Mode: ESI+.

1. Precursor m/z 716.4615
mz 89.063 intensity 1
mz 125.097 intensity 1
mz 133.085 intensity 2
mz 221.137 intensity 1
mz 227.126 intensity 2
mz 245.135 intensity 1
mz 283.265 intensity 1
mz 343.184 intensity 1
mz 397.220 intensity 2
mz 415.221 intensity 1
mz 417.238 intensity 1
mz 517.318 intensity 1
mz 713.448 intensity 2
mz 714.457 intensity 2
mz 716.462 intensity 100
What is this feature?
Ion formula probably C34H70NO12S+. This scan alone may not settle the call. Confidence 0.80. RT = 8.8 min.
Peak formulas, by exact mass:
125.097 C8H13O+
133.085 C6H13O3+
221.137 C14H21S+
227.126 C12H19O4+
245.135 C16H21S+
283.265 C18H35O2+
517.318 C23H49O12+
716.462 C34H70NO12S+ precursor

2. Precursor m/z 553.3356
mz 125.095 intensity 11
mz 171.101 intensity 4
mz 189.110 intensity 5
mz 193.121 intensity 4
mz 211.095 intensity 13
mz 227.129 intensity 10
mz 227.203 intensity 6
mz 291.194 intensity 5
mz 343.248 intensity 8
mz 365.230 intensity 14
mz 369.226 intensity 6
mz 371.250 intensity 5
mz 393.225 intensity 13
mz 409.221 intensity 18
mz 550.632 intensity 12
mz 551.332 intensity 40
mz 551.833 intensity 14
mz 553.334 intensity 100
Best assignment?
Ion formula probably C28H50NaO9+. Confidence 0.74. RT = 7.6 min.
Peak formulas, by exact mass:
125.095 C6H14NaO+
171.101 C9H15O3+
227.129 C12H19O4+
393.225 C20H34NaO6+
409.221 C20H34NaO7+
553.334 C28H50NaO9+ precursor

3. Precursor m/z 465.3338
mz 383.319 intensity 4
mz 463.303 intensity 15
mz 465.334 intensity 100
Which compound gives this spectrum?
Composition C29H46NaO3+; not identified further. This ion alone may not settle the call. RT = 8.5 min

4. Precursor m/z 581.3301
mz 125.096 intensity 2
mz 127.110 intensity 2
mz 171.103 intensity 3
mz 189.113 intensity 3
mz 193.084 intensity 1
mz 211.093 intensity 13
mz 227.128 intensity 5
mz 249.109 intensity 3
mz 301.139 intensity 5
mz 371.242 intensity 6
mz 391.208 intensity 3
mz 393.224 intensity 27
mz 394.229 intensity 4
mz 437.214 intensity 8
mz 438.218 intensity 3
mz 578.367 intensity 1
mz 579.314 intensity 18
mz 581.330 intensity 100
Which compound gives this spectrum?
Ion formula probably C29H50NaO10+. RT = 7.6 min.
Peak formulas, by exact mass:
125.096 C8H13O+
171.103 C9H15O3+
189.113 C9H17O4+
193.084 C9H14NaO3+
211.093 C9H16NaO4+
227.128 C12H19O4+
249.109 C12H18NaO4+
301.139 C16H22NaO4+
391.208 C20H32NaO6+
393.224 C20H34NaO6+
437.214 C21H34NaO8+
581.330 C29H50NaO10+ precursor

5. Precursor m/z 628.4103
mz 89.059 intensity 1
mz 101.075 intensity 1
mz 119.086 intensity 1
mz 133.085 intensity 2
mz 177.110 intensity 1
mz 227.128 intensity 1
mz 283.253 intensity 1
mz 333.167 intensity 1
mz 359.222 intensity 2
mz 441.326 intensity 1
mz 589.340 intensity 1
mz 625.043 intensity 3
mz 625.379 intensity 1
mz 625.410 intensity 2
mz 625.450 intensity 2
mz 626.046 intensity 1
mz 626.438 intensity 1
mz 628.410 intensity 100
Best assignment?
Ion formula probably C30H62NO10S+. This scan alone may not settle the call. RT = 8.9 min

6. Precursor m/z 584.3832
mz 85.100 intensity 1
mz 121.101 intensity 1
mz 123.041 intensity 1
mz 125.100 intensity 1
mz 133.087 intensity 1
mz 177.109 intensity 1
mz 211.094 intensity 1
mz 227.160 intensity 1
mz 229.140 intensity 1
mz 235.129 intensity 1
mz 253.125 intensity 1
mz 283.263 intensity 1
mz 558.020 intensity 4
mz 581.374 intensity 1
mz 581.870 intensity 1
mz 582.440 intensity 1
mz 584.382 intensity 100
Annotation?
Low-mass fragments fit 133.087 C6H13O3+, 121.101 C9H13+, 85.100 C6H13+. Possible markers: 133.087 (polyethylene glycol unit). RT = 9.0 min

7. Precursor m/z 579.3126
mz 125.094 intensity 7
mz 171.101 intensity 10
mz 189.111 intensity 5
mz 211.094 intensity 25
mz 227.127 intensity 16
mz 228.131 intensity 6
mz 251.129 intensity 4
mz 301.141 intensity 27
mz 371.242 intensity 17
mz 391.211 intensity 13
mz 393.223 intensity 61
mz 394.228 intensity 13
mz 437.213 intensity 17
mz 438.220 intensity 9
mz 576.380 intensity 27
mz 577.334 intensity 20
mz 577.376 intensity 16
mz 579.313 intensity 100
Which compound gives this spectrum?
Ion formula probably C29H48NaO10+. RT = 7.6 min.
Peak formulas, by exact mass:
125.094 C6H14NaO+
171.101 C9H15O3+
189.111 C9H17O4+
211.094 C9H16NaO4+
251.129 C14H19O4+
301.141 C16H22NaO4+
393.223 C20H34NaO6+
437.213 C21H34NaO8+
438.220 C21H35NaO8+•
579.313 C29H48NaO10+ precursor

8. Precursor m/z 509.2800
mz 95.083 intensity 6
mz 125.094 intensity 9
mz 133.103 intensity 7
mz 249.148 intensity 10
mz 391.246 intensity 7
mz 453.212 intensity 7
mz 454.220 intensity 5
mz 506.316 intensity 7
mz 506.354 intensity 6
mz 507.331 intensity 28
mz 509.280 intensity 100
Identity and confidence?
Ion formula probably C29H43NaO4P+. This ion alone may not settle the call. RT = 8.1 min

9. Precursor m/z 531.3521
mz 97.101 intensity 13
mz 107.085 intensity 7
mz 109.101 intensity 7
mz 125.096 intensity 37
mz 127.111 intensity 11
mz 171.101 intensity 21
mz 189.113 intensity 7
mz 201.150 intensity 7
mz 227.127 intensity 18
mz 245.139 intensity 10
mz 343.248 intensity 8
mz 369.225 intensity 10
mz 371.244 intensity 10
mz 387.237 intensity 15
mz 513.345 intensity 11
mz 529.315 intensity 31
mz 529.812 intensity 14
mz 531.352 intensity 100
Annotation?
Ion formula probably C28H51O9+. RT = 7.5 min.
Peak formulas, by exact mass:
97.101 C7H13+
107.085 C8H11+
109.101 C8H13+
125.096 C8H13O+
127.111 C8H15O+
171.101 C9H15O3+
189.113 C9H17O4+
201.150 C11H21O3+
227.127 C12H19O4+
245.139 C12H21O5+
343.248 C19H35O5+
369.225 C20H33O6+
371.244 C20H35O6+
387.237 C20H35O7+
513.345 C28H49O8+
531.352 C28H51O9+ precursor

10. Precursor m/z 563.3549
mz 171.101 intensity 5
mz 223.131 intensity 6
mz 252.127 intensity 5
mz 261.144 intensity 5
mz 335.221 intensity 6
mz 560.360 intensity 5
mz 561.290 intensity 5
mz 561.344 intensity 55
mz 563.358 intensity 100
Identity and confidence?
Ion formula probably C30H52NaO8+. This scan alone may not settle the call. RT = 8.0 min

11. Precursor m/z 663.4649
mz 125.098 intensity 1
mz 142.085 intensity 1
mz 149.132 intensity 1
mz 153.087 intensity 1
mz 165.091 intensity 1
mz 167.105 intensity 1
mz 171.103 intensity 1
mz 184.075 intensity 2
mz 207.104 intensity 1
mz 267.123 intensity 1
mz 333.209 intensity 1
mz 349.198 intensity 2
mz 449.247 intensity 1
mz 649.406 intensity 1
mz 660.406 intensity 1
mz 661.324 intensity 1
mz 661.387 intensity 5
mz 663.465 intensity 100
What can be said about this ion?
Low-mass fragments fit 149.132 C11H17+. RT = 7.8 min

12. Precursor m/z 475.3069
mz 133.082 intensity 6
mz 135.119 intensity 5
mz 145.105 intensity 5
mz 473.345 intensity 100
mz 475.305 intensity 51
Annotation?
Ion formula probably C28H43O6+. RT = 7.7 min

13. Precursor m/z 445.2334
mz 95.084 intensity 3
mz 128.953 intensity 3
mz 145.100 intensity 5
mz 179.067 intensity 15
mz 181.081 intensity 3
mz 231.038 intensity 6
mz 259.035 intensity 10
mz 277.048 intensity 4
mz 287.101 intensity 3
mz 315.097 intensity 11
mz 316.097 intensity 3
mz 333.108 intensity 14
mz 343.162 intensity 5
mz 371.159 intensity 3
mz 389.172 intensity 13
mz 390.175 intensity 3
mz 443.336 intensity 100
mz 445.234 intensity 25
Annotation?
Ion formula probably C20H39NaO7P+. RT = 8.1 min

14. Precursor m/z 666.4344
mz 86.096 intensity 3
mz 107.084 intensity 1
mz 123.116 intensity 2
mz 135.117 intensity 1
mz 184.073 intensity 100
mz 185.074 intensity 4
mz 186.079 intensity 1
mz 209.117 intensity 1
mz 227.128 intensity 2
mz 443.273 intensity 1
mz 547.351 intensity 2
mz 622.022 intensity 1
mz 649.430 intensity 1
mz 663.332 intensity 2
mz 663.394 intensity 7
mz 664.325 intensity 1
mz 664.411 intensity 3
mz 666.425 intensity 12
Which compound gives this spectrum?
Likely the lipid PC 25:1;O2 (C33H64NO10P, [M+H]+). Confidence 0.80. RT = 7.7 min.
Peak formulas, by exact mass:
184.073 C5H15NO4P+

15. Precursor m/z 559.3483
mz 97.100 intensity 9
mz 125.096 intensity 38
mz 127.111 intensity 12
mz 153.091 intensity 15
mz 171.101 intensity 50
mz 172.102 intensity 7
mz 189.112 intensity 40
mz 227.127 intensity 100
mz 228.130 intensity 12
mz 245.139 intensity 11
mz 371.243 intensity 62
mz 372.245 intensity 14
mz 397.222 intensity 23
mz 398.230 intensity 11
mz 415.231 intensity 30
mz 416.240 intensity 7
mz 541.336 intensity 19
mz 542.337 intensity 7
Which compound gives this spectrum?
Ion formula probably C29H51O10+. RT = 7.6 min.
Peak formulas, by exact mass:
97.100 C7H13+
125.096 C8H13O+
127.111 C8H15O+
153.091 C9H13O2+
171.101 C9H15O3+
189.112 C9H17O4+
227.127 C12H19O4+
245.139 C12H21O5+
371.243 C20H35O6+
397.222 C21H33O7+
398.230 C21H34O7+•
415.231 C21H35O8+
541.336 C29H49O9+

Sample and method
Organism: Homo sapiens
MS platform: maXis
Preparation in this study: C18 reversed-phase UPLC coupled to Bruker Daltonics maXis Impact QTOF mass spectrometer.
Study design: Human fecal samples analysed by untargeted LC-MS metabolomics.
This injection: material: feces; method: C18 reversed-phase UPLC, Bruker maXis Impact QTOF
Dataset: ONR - Human- QTOF
